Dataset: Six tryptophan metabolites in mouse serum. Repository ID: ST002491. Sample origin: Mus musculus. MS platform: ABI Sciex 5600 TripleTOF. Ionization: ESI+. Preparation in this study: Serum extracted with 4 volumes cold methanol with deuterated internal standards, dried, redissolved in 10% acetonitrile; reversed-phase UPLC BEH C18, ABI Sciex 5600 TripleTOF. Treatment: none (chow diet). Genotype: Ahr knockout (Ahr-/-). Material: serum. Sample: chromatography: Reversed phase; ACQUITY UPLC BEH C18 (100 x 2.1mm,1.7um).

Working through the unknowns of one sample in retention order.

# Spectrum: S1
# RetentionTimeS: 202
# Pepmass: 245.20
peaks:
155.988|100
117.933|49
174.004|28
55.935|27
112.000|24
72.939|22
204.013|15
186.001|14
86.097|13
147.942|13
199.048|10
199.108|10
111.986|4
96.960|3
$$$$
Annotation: Likely inorganic or metal-containing ion. This scan alone may not settle the call. (p = 0.78)

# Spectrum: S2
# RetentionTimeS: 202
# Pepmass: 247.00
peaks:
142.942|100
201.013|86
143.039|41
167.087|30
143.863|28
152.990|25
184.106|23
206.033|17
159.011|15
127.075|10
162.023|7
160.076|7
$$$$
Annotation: Likely inorganic or metal-containing ion. This scan alone may not settle the call. (p = 0.78)

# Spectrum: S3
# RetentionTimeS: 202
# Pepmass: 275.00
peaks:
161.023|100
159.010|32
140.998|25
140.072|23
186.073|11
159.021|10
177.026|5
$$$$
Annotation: Likely inorganic or metal-containing ion. This scan alone may not settle the call. (p = 0.78)

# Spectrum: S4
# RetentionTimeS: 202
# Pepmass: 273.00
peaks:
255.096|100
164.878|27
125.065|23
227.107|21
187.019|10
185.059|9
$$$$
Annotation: Likely inorganic or metal-containing ion. This scan alone may not settle the call. (p = 0.78)

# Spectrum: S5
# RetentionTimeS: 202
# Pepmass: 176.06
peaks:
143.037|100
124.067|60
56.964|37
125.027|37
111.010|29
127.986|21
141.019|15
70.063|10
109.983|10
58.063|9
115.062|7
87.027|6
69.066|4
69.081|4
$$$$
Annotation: Reads as calcium adduct ion (CaC8H12N2+). (p = 0.57)

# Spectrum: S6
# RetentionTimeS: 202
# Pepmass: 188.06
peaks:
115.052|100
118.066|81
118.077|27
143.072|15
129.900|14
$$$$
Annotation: Likely inorganic or metal-containing ion. This scan alone may not settle the call. (p = 0.78)

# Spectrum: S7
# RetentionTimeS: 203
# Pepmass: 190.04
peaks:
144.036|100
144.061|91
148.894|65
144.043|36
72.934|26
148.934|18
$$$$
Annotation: Likely inorganic or metal-containing ion. This scan alone may not settle the call. (p = 0.78)

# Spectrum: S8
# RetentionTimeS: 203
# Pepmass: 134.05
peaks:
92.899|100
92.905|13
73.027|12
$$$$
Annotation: Likely inorganic or metal-containing ion. (p = 0.80)
